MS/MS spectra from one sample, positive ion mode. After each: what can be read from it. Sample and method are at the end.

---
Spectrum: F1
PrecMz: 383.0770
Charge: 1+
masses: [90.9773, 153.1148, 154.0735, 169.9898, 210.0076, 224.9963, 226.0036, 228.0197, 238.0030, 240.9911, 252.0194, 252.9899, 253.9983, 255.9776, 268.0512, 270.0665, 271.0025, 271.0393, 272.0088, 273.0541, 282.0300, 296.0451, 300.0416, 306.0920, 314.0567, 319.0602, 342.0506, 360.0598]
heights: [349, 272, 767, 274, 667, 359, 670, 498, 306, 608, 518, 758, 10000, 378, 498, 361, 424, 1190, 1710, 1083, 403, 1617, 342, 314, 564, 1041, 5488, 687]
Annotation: Likely iron adduct ion: FeC14H21N3O6+. Confidence 0.68. Retention time: 160 s.

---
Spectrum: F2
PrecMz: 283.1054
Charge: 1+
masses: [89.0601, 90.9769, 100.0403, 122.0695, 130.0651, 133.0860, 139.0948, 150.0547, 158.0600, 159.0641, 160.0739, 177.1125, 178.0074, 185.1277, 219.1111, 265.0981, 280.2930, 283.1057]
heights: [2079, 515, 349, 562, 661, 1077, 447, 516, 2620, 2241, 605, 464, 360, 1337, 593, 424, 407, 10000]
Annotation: Tentatively cyclo(tyrosyl-prolyl), O=C1NC(Cc2ccc(O)cc2)C(=O)N2CCCC12 or a related isomer (C14H16N2O3, [M+Na]+). This scan alone may not settle the call. Confidence 0.56. Retention time: 154 s.
Peak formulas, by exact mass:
- 100.0403 C4H6NO2+ loss of C10H10NNaO
- 130.0651 C9H8N+ loss of C5H8NNaO3
- 150.0547 C8H8NO2+ loss of C6H8NNaO
- 158.0600 C10H8NO+ loss of C4H8NNaO2
- 160.0739 C8H11NNaO+ loss of C6H5NO2
- 283.1057 C14H16N2NaO3+ (precursor)
Structure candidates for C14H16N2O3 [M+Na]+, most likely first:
- cyclo(tyrosyl-prolyl), O=C1NC(Cc2ccc(O)cc2)C(=O)N2CCCC12 31%
- other 69%

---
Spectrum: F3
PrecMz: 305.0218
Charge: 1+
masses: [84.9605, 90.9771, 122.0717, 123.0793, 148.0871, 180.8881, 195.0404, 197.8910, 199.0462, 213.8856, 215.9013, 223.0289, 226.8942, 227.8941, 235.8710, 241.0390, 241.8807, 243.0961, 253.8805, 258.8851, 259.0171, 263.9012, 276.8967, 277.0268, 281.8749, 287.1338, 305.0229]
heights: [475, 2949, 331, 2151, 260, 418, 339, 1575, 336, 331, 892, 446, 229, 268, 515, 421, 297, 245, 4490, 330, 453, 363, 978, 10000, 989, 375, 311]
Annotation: Reads as inorganic or metal-containing ion. Confidence 0.80. Retention time: 158 s.

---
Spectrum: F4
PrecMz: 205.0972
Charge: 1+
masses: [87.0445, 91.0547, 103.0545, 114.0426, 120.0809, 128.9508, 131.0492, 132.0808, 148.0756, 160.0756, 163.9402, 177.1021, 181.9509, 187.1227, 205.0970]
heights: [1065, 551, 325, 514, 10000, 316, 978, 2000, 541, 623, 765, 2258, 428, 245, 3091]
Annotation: Tentatively O=C1CNC(=O)C(Cc2ccccc2)N1 or a related isomer (C11H12N2O2, [M+H]+). Class: Carboxylic acids and derivatives. Confidence 0.55. Retention time: 162 s.
Peak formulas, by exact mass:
- 87.0445 C4H7O2+ loss of C7H6N2
- 91.0547 C7H7+ loss of C4H6N2O2
- 120.0809 C8H10N+ loss of C3H3NO2
- 131.0492 C9H7O+ loss of C2H6N2O
- 132.0808 C9H10N+ loss of C2H3NO2
- 148.0756 C9H10NO+ loss of C2H3NO
- 160.0756 C10H10NO+ loss of CH3NO
- 177.1021 C10H13N2O+ loss of CO
- 205.0970 C11H13N2O2+ (precursor)
Structure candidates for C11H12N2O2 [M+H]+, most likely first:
- O=C1CNC(=O)C(Cc2ccccc2)N1 55%
- 5-benzyl-1,3-diazinane-4,6-dione, O=C1NCNC(=O)C1Cc1ccccc1 3%
- other 42%

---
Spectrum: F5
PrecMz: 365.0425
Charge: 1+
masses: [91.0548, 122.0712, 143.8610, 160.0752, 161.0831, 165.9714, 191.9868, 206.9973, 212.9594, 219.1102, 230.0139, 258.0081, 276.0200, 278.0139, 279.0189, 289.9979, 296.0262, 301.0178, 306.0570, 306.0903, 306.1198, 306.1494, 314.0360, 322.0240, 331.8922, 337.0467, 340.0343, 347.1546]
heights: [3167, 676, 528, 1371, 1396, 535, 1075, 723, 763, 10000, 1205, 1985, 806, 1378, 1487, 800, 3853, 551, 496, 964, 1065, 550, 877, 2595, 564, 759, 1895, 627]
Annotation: By mass alone: 122.0712 C6H8N3+, 91.0548 C7H7+. Often a marker: 91.0548 (benzyl or tropylium); isomers are possible. Retention time: 157 s.

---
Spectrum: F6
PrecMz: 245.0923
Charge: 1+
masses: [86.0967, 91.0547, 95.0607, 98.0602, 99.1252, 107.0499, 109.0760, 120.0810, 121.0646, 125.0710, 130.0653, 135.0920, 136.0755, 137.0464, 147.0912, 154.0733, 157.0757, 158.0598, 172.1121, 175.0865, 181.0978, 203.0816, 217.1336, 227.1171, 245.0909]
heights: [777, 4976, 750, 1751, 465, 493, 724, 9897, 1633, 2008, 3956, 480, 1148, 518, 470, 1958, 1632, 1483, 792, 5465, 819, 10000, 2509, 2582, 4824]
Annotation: Tentative composition C13H13N2O3+. Confidence 0.86. Retention time: 152 s.
Peak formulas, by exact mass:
- 91.0547 C7H7+ loss of C6H6N2O3
- 95.0607 C5H7N2+ loss of C8H6O3
- 98.0602 C5H8NO+ loss of C8H5NO2
- 107.0499 C7H7O+ loss of C6H6N2O2
- 109.0760 C6H9N2+ loss of C7H4O3
- 120.0810 C8H10N+ loss of C5H3NO3
- 121.0646 C8H9O+ loss of C5H4N2O2
- 125.0710 C6H9N2O+ loss of C7H4O2
- 130.0653 C9H8N+ loss of C4H5NO3
- 136.0755 C8H10NO+ loss of C5H3NO2
- 147.0912 C9H11N2+ loss of C4H2O3
- 154.0733 C7H10N2O2+•
- 157.0757 C10H9N2+ loss of C3H4O3
- 158.0598 C10H8NO+ loss of C3H5NO2
- 175.0865 C10H11N2O+ loss of C3H2O2
- 203.0816 C11H11N2O2+ loss of C2H2O
- 245.0909 C13H13N2O3+ (precursor)
Structure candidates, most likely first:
- O=C(O)CC1NC(=O)C(Cc2ccccc2)NC1=O as [M+H-H2O]+ 25%
- 1-acetyl-3-benzylidenepiperazine-2,5-dione, CC(=O)N1CC(=O)NC(=Cc2ccccc2)C1=O as [M+H]+ 4%
- other 71%

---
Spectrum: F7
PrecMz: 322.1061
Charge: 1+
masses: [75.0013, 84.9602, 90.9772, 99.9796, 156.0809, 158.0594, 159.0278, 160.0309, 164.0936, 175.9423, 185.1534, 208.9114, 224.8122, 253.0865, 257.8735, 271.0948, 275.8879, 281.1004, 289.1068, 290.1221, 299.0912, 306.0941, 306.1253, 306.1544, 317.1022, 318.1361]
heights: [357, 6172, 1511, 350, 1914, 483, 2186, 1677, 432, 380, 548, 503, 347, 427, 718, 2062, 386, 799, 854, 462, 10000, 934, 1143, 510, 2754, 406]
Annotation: Likely calcium adduct ion: CaC13H20N3O4+. Confidence 0.53. Retention time: 155 s.

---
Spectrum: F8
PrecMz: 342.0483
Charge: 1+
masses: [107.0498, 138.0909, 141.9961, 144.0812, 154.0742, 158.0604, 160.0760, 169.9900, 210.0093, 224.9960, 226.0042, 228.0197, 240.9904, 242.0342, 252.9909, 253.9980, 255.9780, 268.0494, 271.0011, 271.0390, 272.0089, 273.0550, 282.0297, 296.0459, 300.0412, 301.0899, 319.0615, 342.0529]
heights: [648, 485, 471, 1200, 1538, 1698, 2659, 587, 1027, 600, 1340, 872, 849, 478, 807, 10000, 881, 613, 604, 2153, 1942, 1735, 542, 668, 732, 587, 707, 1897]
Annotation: By mass alone: 107.0498 C7H7O+. Retention time: 162 s.

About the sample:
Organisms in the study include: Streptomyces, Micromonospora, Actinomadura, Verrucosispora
Acquired on: Q Exactive
Preparation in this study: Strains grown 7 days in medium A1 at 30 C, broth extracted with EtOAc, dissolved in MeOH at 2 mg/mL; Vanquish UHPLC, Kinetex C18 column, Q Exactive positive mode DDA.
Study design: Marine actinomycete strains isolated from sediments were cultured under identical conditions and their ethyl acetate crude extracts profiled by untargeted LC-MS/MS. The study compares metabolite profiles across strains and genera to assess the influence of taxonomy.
This injection: method: Q Exactive, C18, positive mode; time: 7 days; medium: medium A1; extract: ethyl acetate; material: bacterial culture crude extract; strain: PTE-012
Dataset: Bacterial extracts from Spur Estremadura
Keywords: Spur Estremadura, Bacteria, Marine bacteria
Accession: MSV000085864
